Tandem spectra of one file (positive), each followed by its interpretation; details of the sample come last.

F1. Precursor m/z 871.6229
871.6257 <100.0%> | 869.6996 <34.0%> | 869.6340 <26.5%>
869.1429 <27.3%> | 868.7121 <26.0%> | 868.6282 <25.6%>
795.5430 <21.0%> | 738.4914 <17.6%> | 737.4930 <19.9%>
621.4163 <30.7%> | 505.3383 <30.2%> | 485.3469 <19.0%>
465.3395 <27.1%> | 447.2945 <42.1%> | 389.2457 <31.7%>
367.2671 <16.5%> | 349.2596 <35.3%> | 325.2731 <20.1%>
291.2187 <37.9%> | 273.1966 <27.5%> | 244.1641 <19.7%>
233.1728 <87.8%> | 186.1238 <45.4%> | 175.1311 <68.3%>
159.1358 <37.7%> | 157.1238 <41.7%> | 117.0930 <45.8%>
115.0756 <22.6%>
Fragments with one fitting formula: 115.0756 C6H11O2+. Observed at 624 s.

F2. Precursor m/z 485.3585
485.3558 <100.0%> <C29H50NaO4+ (precursor)> | 483.3810 <4.4%> | 482.3836 <4.3%>
415.3385 <4.9%> | 394.4324 <14.5%> | 337.1039 <4.3%>
332.2318 <4.6%> | 241.2753 <5.3%> | 240.2729 <8.1%>
219.0675 <5.9%> | 213.2383 <3.8%> | 203.1036 <6.9%> <C11H16NaO2+>
202.0889 <18.6%> | 201.0900 <66.1%> <C13H13O2+> | 174.1237 <5.3%>
169.1006 <3.9%> <C13H13+> | 162.0952 <5.5%> | 161.1054 <7.7%>
156.0897 <4.8%> | 117.0586 <5.4%> | 113.0451 <4.9%>
Tentative composition C29H50NaO4+. Another ion of the same compound would help confirm this. Confidence 0.81. Observed at 633 s.

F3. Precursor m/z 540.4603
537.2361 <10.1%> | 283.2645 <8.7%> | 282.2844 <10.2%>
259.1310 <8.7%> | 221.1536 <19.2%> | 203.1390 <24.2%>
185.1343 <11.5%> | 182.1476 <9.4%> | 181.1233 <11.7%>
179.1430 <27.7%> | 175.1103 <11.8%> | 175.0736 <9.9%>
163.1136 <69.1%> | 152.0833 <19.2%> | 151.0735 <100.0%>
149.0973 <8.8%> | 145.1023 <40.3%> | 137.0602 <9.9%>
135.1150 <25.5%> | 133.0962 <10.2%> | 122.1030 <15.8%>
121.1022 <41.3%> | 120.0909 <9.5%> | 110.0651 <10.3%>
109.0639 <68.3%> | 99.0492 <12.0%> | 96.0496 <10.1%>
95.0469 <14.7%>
Tentative composition C32H62NO5+. Another ion of the same compound would help confirm this. Much of the strong signal is not assigned to this ion. Observed at 627 s.

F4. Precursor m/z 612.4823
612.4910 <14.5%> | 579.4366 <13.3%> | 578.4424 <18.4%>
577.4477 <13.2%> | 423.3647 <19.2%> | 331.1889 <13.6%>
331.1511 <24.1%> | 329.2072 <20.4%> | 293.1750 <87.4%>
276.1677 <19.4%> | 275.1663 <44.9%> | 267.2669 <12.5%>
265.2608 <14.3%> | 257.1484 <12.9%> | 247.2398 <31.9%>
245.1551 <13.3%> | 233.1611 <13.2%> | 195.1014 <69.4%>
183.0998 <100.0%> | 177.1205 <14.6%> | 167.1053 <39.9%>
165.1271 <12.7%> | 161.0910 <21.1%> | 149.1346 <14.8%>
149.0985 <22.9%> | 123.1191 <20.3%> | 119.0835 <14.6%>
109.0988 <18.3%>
Tentative composition C35H66NO7+. A better scan would help confirm this. Observed at 623 s.

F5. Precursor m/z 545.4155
545.4181 <28.2%> <C32H58NaO5+ (precursor)> | 262.1509 <14.8%> | 261.1447 <100.0%> <C14H22NaO3+>
259.1362 <2.7%> | 179.1426 <3.1%>
Ion C32H58NaO5+, likely [M+Na]+ of C32H58O5; structure open. A better scan would help confirm this. Confidence 0.82. Observed at 627 s.

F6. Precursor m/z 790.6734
790.6722 <23.2%> <C45H92NO9+ (precursor)> | 788.6110 <3.5%> | 788.5549 <7.6%>
787.5750 <12.7%> | 786.6246 <3.7%> | 719.5119 <3.2%>
590.5504 <3.2%> | 561.3424 <3.0%> | 531.3857 <4.5%>
474.3850 <4.7%> | 421.3500 <3.0%> | 421.2989 <4.0%>
412.2925 <3.3%> | 398.1864 <2.9%> | 355.2484 <3.0%>
337.1015 <8.6%> | 311.2874 <13.3%> | 310.2797 <27.3%>
309.2770 <100.0%> <C20H37O2+> | 283.2565 <3.3%> | 265.2487 <3.3%>
239.1546 <3.7%> | 227.1109 <3.0%> | 197.1033 <3.6%>
191.0239 <2.8%> | 177.1057 <4.2%> | 161.1264 <2.9%>
133.0879 <6.0%>
Ion C45H92NO9+, likely [M+NH4]+ of C45H88O9; structure open. A better scan would help confirm this. Confidence 0.74. Observed at 627 s.
Ranked candidates for C45H88O9 [M+NH4]+: CCCCCCCCC=CCCCCCCCC(=O)OCCOCCOCCOCCOCCOCCOCCOCCCCCCCCCCCCC (in silico), p=15% | none of these, p=85%

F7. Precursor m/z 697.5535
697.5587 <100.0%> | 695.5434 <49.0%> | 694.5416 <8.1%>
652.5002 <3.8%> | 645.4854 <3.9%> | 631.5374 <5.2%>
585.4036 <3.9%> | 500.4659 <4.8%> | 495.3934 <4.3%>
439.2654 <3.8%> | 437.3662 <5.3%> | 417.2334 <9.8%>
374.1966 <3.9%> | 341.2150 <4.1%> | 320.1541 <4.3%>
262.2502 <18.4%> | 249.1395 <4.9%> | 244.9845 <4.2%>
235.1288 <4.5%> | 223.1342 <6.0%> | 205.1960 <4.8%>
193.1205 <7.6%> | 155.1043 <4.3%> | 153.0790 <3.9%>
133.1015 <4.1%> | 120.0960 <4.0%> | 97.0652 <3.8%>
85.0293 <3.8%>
Fragments with one fitting formula: 133.1015 C10H13+, 97.0652 C6H9O+. Observed at 625 s.

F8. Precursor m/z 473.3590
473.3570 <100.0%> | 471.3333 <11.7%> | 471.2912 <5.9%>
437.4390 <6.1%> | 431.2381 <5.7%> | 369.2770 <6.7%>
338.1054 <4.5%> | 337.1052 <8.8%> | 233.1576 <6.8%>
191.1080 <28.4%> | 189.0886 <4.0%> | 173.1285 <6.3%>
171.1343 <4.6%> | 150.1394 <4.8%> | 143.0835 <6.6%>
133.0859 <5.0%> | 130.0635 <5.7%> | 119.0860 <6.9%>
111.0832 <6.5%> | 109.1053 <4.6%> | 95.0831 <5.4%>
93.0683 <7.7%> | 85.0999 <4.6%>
Tentative composition C28H50NaO4+. Another ion of the same compound would help confirm this. Observed at 622 s.

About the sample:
Organism or sample type: Homo sapiens
Acquired on: maXis
Study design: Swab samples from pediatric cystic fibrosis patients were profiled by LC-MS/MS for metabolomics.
Method: maXis LC-MS/MS
Clinical group: pediatric cystic fibrosis
Study: Pediatric CF samples
Accession: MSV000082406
